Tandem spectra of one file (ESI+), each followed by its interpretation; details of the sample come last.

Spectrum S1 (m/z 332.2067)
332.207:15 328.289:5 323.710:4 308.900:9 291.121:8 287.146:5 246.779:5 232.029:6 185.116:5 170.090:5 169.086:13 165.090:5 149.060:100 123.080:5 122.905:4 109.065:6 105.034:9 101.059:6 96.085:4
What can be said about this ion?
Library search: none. Candidate ion formulas, none certain: C16H30NO6+, score 0.63. If C16H30NO6+: fragments: 185.116 C10H17O3+, 169.086 C9H13O3+, 149.060 C9H9O2+, 123.080 C8H11O+, 109.065 C7H9O+, 105.034 C7H5O+, 101.059 C5H9O2+. It comes off at 238 s.

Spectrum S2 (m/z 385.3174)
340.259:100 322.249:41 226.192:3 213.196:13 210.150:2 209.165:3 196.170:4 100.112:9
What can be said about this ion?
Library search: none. Candidate ion formulas, none certain: C20H41N4O3+, score 0.75. If right, neutral C20H40N4O3, [M+H]+. If C20H41N4O3+: fragment formulas: 340.259 C18H34N3O3+, 322.249 C18H32N3O2+, 213.196 C12H25N2O+, 100.112 C6H14N+. Mass differences fit C2H7N to 340.259. It comes off at 241 s.

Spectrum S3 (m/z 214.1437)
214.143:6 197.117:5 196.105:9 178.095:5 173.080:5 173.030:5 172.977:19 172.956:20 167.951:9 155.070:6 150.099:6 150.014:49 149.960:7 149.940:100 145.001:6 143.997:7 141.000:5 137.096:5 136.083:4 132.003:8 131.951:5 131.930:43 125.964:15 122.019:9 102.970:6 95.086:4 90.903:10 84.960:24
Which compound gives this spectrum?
Ion C11H20NO3+, likely [M+NH4]+ of C11H16O3; structure open. Much of the strong signal is not assigned to this ion. It comes off at 247 s.

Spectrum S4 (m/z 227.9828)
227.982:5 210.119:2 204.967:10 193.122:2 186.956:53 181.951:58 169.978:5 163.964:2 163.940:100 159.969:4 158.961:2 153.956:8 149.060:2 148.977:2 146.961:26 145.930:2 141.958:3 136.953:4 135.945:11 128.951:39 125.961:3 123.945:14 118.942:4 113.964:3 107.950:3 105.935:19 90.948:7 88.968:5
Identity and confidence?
Likely inorganic or metal-containing ion. (p = 0.80). It comes off at 251 s.

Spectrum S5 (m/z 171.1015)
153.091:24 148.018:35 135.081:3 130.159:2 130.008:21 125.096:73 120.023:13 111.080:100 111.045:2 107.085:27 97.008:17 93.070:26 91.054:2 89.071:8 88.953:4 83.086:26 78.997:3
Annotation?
Ion C9H15O3+, likely [M+H]+ of C9H14O3; structure open. (p = 0.87). It comes off at 251 s.
Peaks:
m/z 153.091 C9H13O2+ (H2O lost)
m/z 125.096 C8H13O+ (CH2O2 lost)
m/z 111.080 C7H11O+ (C2H4O2 lost)
m/z 107.085 C8H11+ (CH2O2 + H2O lost)
m/z 93.070 C7H9+ (C2H6O3 lost)
m/z 83.086 C6H11+ (C3H4O3 lost)

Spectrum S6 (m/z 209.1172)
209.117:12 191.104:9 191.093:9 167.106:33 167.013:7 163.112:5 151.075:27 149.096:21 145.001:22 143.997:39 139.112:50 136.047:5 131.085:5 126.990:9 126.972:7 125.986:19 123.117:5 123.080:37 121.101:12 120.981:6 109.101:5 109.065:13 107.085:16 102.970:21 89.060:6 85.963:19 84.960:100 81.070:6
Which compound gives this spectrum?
Composition C12H17O3+; not identified further. It comes off at 253 s.

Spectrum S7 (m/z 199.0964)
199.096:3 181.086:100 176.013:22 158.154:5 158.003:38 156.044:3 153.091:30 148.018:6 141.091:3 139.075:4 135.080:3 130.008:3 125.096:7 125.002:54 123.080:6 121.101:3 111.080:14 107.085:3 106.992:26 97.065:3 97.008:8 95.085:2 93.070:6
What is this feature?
Ion C10H15O4+, likely [M+H]+ of C10H14O4; structure open. (p = 0.82). It comes off at 253 s.
Peaks:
m/z 199.096 C10H15O4+ (precursor)
m/z 181.086 C10H13O3+ (H2O lost)
m/z 153.091 C9H13O2+ (CH2O2 lost)
m/z 125.096 C8H13O+ (C2H2O3 lost)
m/z 123.080 C8H11O+ (C2H4O3 lost)
m/z 111.080 C7H11O+ (C3H4O3 lost)
m/z 93.070 C7H9+

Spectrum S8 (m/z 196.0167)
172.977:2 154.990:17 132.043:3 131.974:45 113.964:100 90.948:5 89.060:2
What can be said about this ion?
Likely inorganic or metal-containing ion. (p = 0.80). It comes off at 254 s.

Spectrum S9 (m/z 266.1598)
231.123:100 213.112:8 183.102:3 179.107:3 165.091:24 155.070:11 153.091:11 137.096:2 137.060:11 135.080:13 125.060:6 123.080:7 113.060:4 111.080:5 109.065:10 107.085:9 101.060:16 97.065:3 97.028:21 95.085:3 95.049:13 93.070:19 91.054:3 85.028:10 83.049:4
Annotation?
Ion formula probably C11H24NO6+. (p = 0.75). It comes off at 255 s.
Peaks:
m/z 231.123 C11H19O5+ (H2O + NH3 lost)
m/z 213.112 C11H17O4+ (2 H2O + NH3 lost)
m/z 165.091 C10H13O2+
m/z 155.070 C8H11O3+
m/z 153.091 C9H13O2+
m/z 137.060 C8H9O2+
m/z 135.080 C9H11O+
m/z 125.060 C7H9O2+
m/z 123.080 C8H11O+
m/z 113.060 C6H9O2+
m/z 111.080 C7H11O+
m/z 109.065 C7H9O+
m/z 107.085 C8H11+
m/z 101.060 C5H9O2+
m/z 97.028 C5H5O2+
m/z 95.049 C6H7O+
m/z 93.070 C7H9+
m/z 85.028 C4H5O2+

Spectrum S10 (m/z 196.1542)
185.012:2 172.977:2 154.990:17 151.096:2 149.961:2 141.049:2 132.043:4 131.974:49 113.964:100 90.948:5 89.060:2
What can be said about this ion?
Likely inorganic or metal-containing ion. (p = 0.80). It comes off at 255 s.

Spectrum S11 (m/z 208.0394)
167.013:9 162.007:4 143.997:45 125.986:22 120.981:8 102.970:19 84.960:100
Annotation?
Probably not a sample metabolite as such: calcium adduct ion, CaC7H10N3O2+. (p = 0.80). It comes off at 258 s.

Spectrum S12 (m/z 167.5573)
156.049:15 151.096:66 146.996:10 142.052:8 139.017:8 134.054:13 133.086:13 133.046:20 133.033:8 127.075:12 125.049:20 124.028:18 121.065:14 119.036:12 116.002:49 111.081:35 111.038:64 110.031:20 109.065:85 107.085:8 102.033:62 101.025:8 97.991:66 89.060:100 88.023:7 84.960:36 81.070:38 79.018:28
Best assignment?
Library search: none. Formula: undetermined. It comes off at 269 s.

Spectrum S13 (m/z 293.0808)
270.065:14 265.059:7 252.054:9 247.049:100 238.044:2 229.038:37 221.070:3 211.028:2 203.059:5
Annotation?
Likely metal adduct ion. (p = 0.62). It comes off at 270 s.

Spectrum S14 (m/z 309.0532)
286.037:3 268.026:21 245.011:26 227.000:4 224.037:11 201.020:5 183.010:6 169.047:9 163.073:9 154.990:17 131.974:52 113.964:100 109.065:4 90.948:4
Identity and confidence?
Probably not a sample metabolite as such: iron adduct ion, FeC12H17N2O4+. (p = 0.53). It comes off at 270 s.

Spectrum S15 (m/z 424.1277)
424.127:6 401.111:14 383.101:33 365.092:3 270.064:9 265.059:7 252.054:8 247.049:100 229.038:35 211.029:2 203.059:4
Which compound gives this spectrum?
Likely metal adduct ion. (p = 0.55). It comes off at 271 s.

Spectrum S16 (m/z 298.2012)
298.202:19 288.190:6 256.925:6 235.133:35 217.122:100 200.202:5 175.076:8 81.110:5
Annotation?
Ion formula probably C16H28NO4+. (p = 0.82). It comes off at 276 s.
Peaks:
m/z 298.202 C16H28NO4+ (precursor)
m/z 235.133 C14H19O3+ (C2H9NO lost)
m/z 217.122 C14H17O2+ (C2H11NO2 lost)

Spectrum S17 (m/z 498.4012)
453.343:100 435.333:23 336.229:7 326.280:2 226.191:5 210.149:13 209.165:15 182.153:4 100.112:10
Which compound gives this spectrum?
Ion formula probably C25H56NO8+. This spectrum alone may not be enough to confirm it. (p = 0.57). It comes off at 281 s.
Possible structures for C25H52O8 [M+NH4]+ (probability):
CCCCCCCCCCCOCCOCCOCCOCCOCCOCCOCCO, p=0.35
something else, p=0.65
Peaks:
m/z 453.343 C23H49O8+ (C2H7N lost)
m/z 435.333 C23H47O7+ (C2H9NO lost)
m/z 210.149 C12H20NO2+

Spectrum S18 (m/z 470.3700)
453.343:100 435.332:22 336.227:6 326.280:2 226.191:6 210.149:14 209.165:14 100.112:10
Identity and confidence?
[M+NH4]+ of C24H44N4O4; best candidate, uncertain: O=C1CCCCC(=O)NCCCCCCNC(=O)CCCCC(=O)NCCCCCCN1. (p = 0.68). It comes off at 281 s.
Possible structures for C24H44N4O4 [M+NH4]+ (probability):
O=C1CCCCC(=O)NCCCCCCNC(=O)CCCCC(=O)NCCCCCCN1, p=0.68
something else, p=0.32
Peaks:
m/z 453.343 C24H45N4O4+ (NH3 lost)
m/z 435.332 C24H43N4O3+ (H2O + NH3 lost)
m/z 226.191 C12H24N3O+
m/z 210.149 C12H20NO2+
m/z 209.165 C12H21N2O+
m/z 100.112 C6H14N+

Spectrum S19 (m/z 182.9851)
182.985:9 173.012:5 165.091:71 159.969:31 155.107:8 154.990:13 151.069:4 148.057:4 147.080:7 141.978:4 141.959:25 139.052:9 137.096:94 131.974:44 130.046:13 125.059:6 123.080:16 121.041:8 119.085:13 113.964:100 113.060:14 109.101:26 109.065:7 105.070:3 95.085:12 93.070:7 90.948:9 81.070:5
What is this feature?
Probably not a sample metabolite as such: iron adduct ion, FeC5H7N2O2+. (p = 0.93). It comes off at 290 s.

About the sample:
MS platform: Q Exactive
Run type: blank
Study: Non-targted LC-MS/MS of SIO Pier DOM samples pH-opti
Tags: DOM, non-targted metabolomics, San Diego, Ocean
